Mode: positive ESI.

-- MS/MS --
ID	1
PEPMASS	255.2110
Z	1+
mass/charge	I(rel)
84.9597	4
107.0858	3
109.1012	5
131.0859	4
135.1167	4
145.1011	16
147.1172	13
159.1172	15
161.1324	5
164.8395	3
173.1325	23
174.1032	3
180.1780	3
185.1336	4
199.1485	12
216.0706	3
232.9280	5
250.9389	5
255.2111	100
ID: Tentatively androst-5-en-3beta,17beta-diol, CC12CCC(O)CC1=CCC1C2CCC2(C)C(O)CCC12 or a related isomer (C19H30O2, [M+H-2H2O]+). Class: Steroids and steroid derivatives. (p = 0.54). Retention time: 377 s.
Ranked candidates for C19H30O2 [M+H-2H2O]+: androst-5-en-3beta,17beta-diol, CC12CCC(O)CC1=CCC1C2CCC2(C)C(O)CCC12, p=0.38 | CC12C=CCC1C1C(O)CC3CC(O)CCC3(C)C1CC2, p=0.13 | Cetadiol, CC12CCC3C(CC=C4CC(O)CCC43C)C1CC(O)C2, p=0.05 | not listed, p=0.44
Peak assignments: m/z 255.2111 precursor | m/z 199.1485 C15H19+ (loss of C4H8) | m/z 185.1336 C14H17+ (loss of C5H10) | m/z 173.1325 C13H17+ (loss of C6H10) | m/z 161.1324 C12H17+ (loss of C7H10) | m/z 159.1172 C12H15+ (loss of C7H12) | m/z 147.1172 C11H15+ | m/z 145.1011 C11H13+ | m/z 135.1167 C10H15+ | m/z 131.0859 C10H11+ | m/z 109.1012 C8H13+ | m/z 107.0858 C8H11+

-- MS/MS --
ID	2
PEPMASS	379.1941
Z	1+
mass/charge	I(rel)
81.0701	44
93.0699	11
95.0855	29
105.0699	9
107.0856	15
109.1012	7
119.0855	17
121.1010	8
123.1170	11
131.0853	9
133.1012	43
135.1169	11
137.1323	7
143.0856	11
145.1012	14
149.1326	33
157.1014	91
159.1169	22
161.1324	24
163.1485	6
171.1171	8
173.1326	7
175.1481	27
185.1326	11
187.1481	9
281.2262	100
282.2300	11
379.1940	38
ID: Tentatively pregnenolone sulfate, CC(=O)C1CCC2C3CC=C4CC(OS(=O)(=O)O)CCC4(C)C3CCC12C or a related isomer (C21H32O5S, [M+H-H2O]+). (p = 0.65). Retention time: 285 s.
Ranked candidates for C21H32O5S [M+H-H2O]+: pregnenolone sulfate, CC(=O)C1CCC2C3CC=C4CC(OS(=O)(=O)O)CCC4(C)C3CCC12C, p=0.43 | not listed, p=0.57
Peak assignments: m/z 379.1940 precursor | m/z 281.2262 C21H29+ (loss of H2O4S) | m/z 187.1481 C14H19+ | m/z 185.1326 C14H17+ | m/z 175.1481 C13H19+ | m/z 173.1326 C13H17+ | m/z 171.1171 C13H15+ | m/z 163.1485 C12H19+ | m/z 161.1324 C12H17+ | m/z 159.1169 C12H15+ | m/z 157.1014 C12H13+ | m/z 149.1326 C11H17+ | m/z 145.1012 C11H13+ | m/z 143.0856 C11H11+ | m/z 137.1323 C10H17+ | m/z 135.1169 C10H15+ | m/z 133.1012 C10H13+ | m/z 131.0853 C10H11+ | m/z 123.1170 C9H15+ | m/z 121.1010 C9H13+ | m/z 119.0855 C9H11+ | m/z 109.1012 C8H13+ | m/z 107.0856 C8H11+ | m/z 105.0699 C8H9+ | m/z 95.0855 C7H11+ | m/z 93.0699 C7H9+ | m/z 81.0701 C6H9+

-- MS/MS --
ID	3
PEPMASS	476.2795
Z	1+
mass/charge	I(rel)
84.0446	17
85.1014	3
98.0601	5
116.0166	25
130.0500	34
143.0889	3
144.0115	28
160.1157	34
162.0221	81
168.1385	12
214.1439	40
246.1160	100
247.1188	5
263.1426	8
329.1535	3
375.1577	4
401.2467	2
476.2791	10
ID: Likely formula C22H41N3O6S ([M+H]+, ion C22H42N3O6S+). Class: Carboxylic acids and derivatives. (p = 0.90). Retention time: 264 s.
Ranked candidates for C22H41N3O6S [M+H]+: CCCCCCNC(CCC(=O)NC(CSCCCCCC)C(=O)NCC(=O)O)C(=O)O (in silico), p=0.13 | CCCCCCCCCCCCSCC(NC(=O)CCC(N)C(=O)O)C(=O)NCC(=O)O, p=0.03 | not listed, p=0.84
Peak assignments: m/z 476.2791 precursor | m/z 263.1426 C11H23N2O3S+ | m/z 246.1160 C11H20NO3S+ | m/z 214.1439 C11H20NO3+ | m/z 168.1385 C10H18NO+ | m/z 162.0221 C5H8NO3S+ | m/z 160.1157 C8H18NS+ | m/z 144.0115 C5H6NO2S+ | m/z 130.0500 C5H8NO3+ | m/z 116.0166 C4H6NOS+ | m/z 98.0601 C5H8NO+ | m/z 84.0446 C4H6NO+

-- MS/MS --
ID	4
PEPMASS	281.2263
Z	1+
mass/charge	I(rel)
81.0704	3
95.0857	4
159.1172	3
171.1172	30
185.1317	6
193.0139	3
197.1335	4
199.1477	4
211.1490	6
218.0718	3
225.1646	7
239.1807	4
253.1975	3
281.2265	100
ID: Precursor loses C4H8 to 225.1646. Formula candidates: C21H29+ (61% of fragment height). Assuming C21H29+: fragment formulas: 225.1646 C17H21+, 211.1490 C16H19+, 199.1477 C15H19+, 197.1335 C15H17+, 185.1317 C14H17+, 171.1172 C13H15+, 159.1172 C12H15+, 95.0857 C7H11+, 81.0704 C6H9+. Retention time: 316 s.

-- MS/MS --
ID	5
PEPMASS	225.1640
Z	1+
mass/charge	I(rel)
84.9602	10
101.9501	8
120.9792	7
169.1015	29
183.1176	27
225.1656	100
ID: Precursor loses C3H6 to 183.1176, C4H8 to 169.1015. Retention time: 287 s.

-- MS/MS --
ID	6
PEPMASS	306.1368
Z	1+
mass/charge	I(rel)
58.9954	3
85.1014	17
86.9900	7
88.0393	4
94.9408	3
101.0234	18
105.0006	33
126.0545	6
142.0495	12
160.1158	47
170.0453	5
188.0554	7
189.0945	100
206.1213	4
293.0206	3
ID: Formula candidates: C13H24NO5S+ (93% of fragment height). The first would be C13H23NO5S as [M+H]+. Assuming C13H24NO5S+: peaks explained: 206.1213 C9H20NO2S+, 189.0945 C9H17O2S+, 188.0554 C7H10NO5+, 170.0453 C7H8NO4+, 160.1158 C8H18NS+, 142.0495 C6H8NO3+, 126.0545 C6H8NO2+, 105.0006 C3H5O2S+, 101.0234 C4H5O3+, 86.9900 C3H3OS+, 85.1014 C6H13+. Retention time: 256 s.

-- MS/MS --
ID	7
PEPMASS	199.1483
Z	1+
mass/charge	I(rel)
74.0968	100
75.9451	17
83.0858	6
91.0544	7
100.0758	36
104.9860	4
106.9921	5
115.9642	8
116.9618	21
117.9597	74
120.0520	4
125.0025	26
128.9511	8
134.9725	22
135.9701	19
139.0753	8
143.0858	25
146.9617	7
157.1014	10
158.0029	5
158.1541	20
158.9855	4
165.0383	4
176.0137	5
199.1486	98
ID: Ion formula probably C15H19+. This spectrum alone may not be enough to confirm it. Much of the strong signal is not assigned to this ion. Retention time: 288 s.

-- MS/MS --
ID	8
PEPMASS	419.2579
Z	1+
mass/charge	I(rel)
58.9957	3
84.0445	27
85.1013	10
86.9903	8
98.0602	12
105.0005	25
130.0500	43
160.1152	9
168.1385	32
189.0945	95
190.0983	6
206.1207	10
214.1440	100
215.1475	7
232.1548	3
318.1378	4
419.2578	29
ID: Formula candidates: C20H39N2O5S+ (100% of fragment height). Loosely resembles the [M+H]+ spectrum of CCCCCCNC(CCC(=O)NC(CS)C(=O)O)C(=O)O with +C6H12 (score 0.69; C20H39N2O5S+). Retention time: 278 s.

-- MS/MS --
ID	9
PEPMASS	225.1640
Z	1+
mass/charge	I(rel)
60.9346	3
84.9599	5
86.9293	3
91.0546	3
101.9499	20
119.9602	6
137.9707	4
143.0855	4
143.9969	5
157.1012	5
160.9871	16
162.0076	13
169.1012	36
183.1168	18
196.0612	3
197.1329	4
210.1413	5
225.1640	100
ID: Ion formula probably C17H21+. (p = 0.61). Retention time: 377 s.
Peak assignments: m/z 225.1640 precursor | m/z 210.1413 C16H18+• | m/z 197.1329 C15H17+ (loss of C2H4) | m/z 183.1168 C14H15+ (loss of C3H6) | m/z 169.1012 C13H13+ (loss of C4H8) | m/z 157.1012 C12H13+ (loss of C5H8) | m/z 143.0855 C11H11+ (loss of C6H10) | m/z 91.0546 C7H7+

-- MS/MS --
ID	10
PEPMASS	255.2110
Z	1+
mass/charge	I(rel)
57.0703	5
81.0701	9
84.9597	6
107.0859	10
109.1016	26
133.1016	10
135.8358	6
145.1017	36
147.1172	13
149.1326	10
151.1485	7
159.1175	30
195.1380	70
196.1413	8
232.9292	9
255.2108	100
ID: Ion formula probably C19H27+. This spectrum alone may not be enough to confirm it. (p = 0.80). Retention time: 290 s.
Peak assignments: m/z 255.2108 precursor | m/z 159.1175 C12H15+ (loss of C7H12) | m/z 151.1485 C11H19+ | m/z 149.1326 C11H17+ | m/z 147.1172 C11H15+ | m/z 145.1017 C11H13+ | m/z 133.1016 C10H13+ | m/z 109.1016 C8H13+ | m/z 107.0859 C8H11+ | m/z 81.0701 C6H9+ | m/z 57.0703 C4H9+

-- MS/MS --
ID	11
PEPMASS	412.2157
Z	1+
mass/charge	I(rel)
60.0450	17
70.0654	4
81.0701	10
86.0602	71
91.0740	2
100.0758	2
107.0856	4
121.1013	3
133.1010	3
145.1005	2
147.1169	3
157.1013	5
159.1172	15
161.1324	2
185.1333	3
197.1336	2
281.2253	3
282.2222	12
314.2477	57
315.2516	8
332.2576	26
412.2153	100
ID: Precursor loses SO3 to 332.2576. Formula candidates: C21H34NO5S+ (87% of fragment height). The first would be C21H33NO5S as [M+H]+. Assuming C21H34NO5S+: main product ions: 332.2576 C21H34NO2+, 314.2477 C21H32NO+, 282.2222 C20H28N+, 159.1172 C12H15+, 157.1013 C12H13+, 147.1169 C11H15+, 133.1010 C10H13+, 107.0856 C8H11+, 86.0602 C4H8NO+, 81.0701 C6H9+, 70.0654 C4H8N+, 60.0450 C2H6NO+. Retention time: 273 s.

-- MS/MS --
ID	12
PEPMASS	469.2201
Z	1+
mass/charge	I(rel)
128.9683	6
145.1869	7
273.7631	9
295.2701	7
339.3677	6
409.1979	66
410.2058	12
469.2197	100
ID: Likely formula C25H34O7 ([M+Na]+, ion C25H34NaO7+). (p = 0.74). Retention time: 309 s.
Ranked candidates for C25H34O7 [M+Na]+: Acetylstrophanthidin, CC(=O)OC1CCC2(C=O)C3CCC4(C)C(C5=CC(=O)OC5)CCC4(O)C3CCC2(O)C1, p=0.42 | CC(=O)OC1CCC2(C=O)C3CCC4(C)CC(C5=CC(=O)OC5)CC4(O)C3CCC2(O)C1, p=0.07 | not listed, p=0.51
Peak assignments: m/z 469.2197 precursor | m/z 410.2058 C23H31NaO5+• | m/z 409.1979 C23H30NaO5+ (loss of C2H4O2)

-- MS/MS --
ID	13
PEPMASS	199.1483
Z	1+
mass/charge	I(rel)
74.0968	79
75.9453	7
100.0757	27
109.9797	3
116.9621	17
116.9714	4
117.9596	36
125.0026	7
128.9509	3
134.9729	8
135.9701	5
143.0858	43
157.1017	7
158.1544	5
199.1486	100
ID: Composition C15H19+; not identified further. May be an in-source fragment. Retention time: 378 s.

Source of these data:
MS platform: Q Exactive
Preparation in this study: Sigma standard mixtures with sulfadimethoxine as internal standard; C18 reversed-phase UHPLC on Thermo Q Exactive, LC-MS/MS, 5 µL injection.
Run type: standard
Material: Sigma chemical standard mixture
Method: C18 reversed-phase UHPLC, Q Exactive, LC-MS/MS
Dataset: ONR - Primary - Standards
Tags: metabolomics, ONR, SEED, Standards
Repository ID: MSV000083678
